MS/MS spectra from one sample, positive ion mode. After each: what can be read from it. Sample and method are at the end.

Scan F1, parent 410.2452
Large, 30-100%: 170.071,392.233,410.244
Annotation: Ion C24H32N3O3+, likely [M+H]+ of C24H31N3O3; structure open. This scan alone may not settle the call. Estimated probability 0.74. Eluted at 48.7 min.
Assigned peaks: 170.071 = C10H8N3+ | 410.244 = precursor

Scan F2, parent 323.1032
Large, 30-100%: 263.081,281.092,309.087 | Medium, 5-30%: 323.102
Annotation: Mass differences fit C2H2O to 281.092, C2H4O2 to 263.081. No confident formula. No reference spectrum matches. Eluted at 48.9 min.

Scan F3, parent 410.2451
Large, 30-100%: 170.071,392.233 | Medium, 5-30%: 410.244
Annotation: Ion C24H32N3O3+, likely [M+H]+ of C24H31N3O3; structure open. This scan alone may not settle the call. Estimated probability 0.70. Eluted at 48.8 min.
Assigned peaks: 170.071 = C10H8N3+ | 410.244 = precursor

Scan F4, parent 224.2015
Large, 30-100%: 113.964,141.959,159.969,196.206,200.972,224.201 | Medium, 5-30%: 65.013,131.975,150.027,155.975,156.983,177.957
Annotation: Ion formula probably C14H26NO+. The call may need more than this one scan. Eluted at 48.7 min.

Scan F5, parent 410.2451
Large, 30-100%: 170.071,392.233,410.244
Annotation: Ion formula probably C24H32N3O3+. This scan alone may not settle the call. Estimated probability 0.81. Eluted at 48.8 min.
Assigned peaks: 170.071 = C10H8N3+ | 410.244 = precursor

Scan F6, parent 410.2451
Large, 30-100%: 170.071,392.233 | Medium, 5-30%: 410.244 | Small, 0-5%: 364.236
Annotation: Ion C24H32N3O3+, likely [M+H]+ of C24H31N3O3; structure open. This scan alone may not settle the call. Estimated probability 0.75. Eluted at 48.8 min.
Assigned peaks: 170.071 = C10H8N3+ | 410.244 = precursor

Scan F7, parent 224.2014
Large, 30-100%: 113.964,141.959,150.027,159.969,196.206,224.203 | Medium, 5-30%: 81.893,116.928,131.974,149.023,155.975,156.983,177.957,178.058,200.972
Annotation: Ion formula probably C14H26NO+. May be an in-source fragment. Eluted at 48.8 min.

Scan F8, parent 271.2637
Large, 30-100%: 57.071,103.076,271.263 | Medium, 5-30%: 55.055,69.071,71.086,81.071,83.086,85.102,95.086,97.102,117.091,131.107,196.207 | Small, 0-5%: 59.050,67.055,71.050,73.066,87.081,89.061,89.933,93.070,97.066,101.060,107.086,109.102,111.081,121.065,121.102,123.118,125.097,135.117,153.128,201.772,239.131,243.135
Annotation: Small ions: 131.107 C7H15O2+, 117.091 C6H13O2+, 103.076 C5H11O2+, 101.060 C5H9O2+, 97.102 C7H13+, 89.061 C4H9O2+, 85.102 C6H13+, 83.086 C6H11+, 71.086 C5H11+, 71.050 C4H7O+. No confident formula. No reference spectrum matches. Eluted at 48.8 min.

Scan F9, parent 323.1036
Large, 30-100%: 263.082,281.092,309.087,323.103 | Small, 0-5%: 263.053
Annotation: Mass differences fit C2H2O to 281.092, C2H4O2 to 263.082. No confident formula. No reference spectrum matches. Eluted at 48.7 min.

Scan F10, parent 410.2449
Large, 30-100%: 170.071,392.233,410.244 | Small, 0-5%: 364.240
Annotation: Ion C24H32N3O3+, likely [M+H]+ of C24H31N3O3; structure open. This scan alone may not settle the call. Estimated probability 0.72. Eluted at 48.8 min.
Assigned peaks: 170.071 = C10H8N3+ | 410.244 = precursor

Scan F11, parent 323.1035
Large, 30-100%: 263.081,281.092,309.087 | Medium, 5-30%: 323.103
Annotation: Mass differences fit C2H2O to 281.092, C2H4O2 to 263.081. Ranked ion formulas (unconfirmed): C14H21NaO5P+ 0.38. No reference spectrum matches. Eluted at 48.7 min.

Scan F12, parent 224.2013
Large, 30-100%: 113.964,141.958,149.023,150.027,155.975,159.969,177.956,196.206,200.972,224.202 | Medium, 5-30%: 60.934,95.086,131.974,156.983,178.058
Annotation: Composition C14H26NO+; not identified further. May be an in-source fragment. Eluted at 48.8 min.

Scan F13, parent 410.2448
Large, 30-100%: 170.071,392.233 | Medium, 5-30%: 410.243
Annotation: Ion C24H32N3O3+, likely [M+H]+ of C24H31N3O3; structure open. This scan alone may not settle the call. Estimated probability 0.72. Eluted at 48.9 min.
Assigned peaks: 170.071 = C10H8N3+ | 410.243 = precursor

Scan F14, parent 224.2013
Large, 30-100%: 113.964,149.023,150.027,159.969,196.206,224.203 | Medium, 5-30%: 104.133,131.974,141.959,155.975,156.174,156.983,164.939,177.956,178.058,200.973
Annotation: Ion formula probably C14H26NO+. The call may need more than this one scan. Eluted at 48.9 min.

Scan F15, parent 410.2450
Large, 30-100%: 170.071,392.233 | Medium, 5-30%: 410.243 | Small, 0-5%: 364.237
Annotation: Ion C24H32N3O3+, likely [M+H]+ of C24H31N3O3; structure open. This scan alone may not settle the call. Estimated probability 0.73. Eluted at 48.9 min.
Assigned peaks: 170.071 = C10H8N3+ | 410.243 = precursor

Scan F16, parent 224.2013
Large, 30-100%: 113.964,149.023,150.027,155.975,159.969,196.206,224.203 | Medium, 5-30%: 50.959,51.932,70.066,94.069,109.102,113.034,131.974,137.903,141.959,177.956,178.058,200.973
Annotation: Composition C14H26NO+; not identified further. May be an in-source fragment. Eluted at 48.9 min.

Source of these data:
Sample origin: Streptomyces coelicolor
MS platform: Diones UltiMate 3000
Preparation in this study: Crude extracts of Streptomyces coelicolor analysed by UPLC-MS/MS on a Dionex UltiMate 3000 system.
Study: Streptomyces data August 2019
Keywords: Streptomyces
Accession: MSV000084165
